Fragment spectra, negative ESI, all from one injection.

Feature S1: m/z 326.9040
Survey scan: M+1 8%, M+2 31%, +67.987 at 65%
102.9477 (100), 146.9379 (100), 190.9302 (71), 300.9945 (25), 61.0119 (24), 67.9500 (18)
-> Reads as inorganic or metal-containing ion. RT = 0.8 min CE 40.

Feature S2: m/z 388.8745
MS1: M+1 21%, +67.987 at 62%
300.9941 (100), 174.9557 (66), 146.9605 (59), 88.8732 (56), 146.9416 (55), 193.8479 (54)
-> Reads as inorganic or metal-containing ion. RT = 0.8 min CE 40.

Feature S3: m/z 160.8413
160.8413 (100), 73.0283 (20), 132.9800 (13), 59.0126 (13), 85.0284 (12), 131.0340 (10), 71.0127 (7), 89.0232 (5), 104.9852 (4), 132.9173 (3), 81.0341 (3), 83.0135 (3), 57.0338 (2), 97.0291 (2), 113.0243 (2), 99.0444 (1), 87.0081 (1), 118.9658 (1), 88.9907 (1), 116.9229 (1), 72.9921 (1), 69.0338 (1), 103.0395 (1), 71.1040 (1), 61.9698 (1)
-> Unknown. The spectrum may be mixed. RT = 0.8 min CE 40.

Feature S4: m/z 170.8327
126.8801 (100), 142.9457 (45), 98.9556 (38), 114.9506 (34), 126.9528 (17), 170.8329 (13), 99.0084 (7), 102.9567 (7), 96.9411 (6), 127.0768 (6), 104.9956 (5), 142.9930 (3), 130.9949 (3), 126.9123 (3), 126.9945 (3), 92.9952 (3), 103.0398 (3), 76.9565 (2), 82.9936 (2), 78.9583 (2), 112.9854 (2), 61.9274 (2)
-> Reads as inorganic or metal-containing ion. The spectrum may be mixed. RT = 0.8 min CE 40.

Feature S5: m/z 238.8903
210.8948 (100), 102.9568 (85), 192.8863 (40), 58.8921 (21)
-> Reads as inorganic or metal-containing ion. The spectrum may be mixed. RT = 0.8 min CE 40.

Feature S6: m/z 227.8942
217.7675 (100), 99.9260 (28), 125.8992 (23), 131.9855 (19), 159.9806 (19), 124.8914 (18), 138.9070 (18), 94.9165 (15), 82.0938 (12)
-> Reads as inorganic or metal-containing ion. RT = 0.8 min CE 40.

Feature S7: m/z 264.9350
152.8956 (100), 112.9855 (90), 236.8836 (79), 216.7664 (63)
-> Reads as inorganic or metal-containing ion. The spectrum may be mixed. RT = 0.8 min CE 40.

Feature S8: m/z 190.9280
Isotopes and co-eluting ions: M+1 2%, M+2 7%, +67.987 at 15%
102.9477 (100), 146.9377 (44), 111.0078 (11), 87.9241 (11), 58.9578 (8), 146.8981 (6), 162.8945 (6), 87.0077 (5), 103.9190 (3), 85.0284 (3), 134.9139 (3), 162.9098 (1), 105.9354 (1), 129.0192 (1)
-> Reads as inorganic or metal-containing ion. RT = 0.9 min CE 40.

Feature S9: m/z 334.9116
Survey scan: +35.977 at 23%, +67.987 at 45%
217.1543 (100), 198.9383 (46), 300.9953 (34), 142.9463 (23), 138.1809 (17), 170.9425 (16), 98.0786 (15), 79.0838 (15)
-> Reads as inorganic or metal-containing ion. This scan alone may not settle the call. RT = 0.8 min CE 40.

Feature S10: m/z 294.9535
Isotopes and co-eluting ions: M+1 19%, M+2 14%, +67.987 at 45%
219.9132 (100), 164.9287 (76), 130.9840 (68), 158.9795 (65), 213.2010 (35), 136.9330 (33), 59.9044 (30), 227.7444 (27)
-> Reads as inorganic or metal-containing ion. RT = 0.8 min CE 40.

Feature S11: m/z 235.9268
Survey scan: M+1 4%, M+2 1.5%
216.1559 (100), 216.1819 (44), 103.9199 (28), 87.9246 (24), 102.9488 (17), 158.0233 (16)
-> Reads as inorganic or metal-containing ion. This scan alone may not settle the call. RT = 0.9 min CE 40.

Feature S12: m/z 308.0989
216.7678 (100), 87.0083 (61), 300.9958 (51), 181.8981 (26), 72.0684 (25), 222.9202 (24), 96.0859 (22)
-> Best ion formula, uncertain: C11H18NO9-. This scan alone may not settle the call. Some main peaks are unassigned, so the spectrum may be mixed. The spectrum may be mixed. RT = 0.8 min CE 40.

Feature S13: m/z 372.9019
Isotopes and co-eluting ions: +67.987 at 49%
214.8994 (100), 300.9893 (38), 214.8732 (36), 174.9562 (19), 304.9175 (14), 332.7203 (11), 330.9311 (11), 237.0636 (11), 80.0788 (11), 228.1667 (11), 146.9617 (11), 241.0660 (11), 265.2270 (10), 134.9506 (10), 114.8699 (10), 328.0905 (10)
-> Reads as inorganic or metal-containing ion. RT = 0.9 min CE 40.

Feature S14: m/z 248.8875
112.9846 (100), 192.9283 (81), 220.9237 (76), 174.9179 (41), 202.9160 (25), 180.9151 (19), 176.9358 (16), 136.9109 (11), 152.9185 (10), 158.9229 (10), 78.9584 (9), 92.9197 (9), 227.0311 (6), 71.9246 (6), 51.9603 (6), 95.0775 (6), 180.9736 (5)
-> Reads as inorganic or metal-containing ion. The spectrum may be mixed. RT = 0.8 min CE 40.

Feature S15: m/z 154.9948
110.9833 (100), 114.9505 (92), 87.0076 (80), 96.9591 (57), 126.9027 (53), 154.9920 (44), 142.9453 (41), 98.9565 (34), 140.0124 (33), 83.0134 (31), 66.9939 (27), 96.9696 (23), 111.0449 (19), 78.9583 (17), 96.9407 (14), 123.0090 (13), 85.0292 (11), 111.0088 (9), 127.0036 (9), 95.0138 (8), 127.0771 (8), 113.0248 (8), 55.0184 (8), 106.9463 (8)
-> No annotation. The spectrum may be mixed. RT = 0.9 min CE 40.

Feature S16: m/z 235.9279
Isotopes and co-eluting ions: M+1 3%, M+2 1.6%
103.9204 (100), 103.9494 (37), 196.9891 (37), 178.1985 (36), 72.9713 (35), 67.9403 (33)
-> Reads as inorganic or metal-containing ion. RT = 0.9 min CE 40.

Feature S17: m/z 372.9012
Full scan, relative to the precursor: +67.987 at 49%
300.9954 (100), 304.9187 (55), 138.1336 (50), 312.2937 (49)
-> Reads as inorganic or metal-containing ion. This scan alone may not settle the call. RT = 0.9 min CE 40.

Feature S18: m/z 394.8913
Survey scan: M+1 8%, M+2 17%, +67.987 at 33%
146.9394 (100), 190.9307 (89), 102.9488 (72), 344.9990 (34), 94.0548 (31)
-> Reads as inorganic or metal-containing ion. RT = 0.8 min CE 40.

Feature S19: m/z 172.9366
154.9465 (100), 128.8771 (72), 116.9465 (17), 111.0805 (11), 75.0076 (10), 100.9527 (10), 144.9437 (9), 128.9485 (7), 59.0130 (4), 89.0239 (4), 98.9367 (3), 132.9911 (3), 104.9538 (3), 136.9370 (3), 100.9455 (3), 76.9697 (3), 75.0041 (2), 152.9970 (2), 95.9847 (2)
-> Reads as inorganic or metal-containing ion. The spectrum may be mixed. RT = 0.9 min CE 40.

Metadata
Organism: Triticum aestivum
Mass spectrometer: Thermo Q Exactive HF-X Orbitrap
Study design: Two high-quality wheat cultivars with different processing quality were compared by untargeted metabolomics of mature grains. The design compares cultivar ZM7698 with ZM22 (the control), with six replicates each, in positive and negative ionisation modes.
Method: negative polarity, C18
Material: grain
Extract: 80% methanol
Strain: Zhengmai 7698
Sample: cultivar: ZM7698
Study: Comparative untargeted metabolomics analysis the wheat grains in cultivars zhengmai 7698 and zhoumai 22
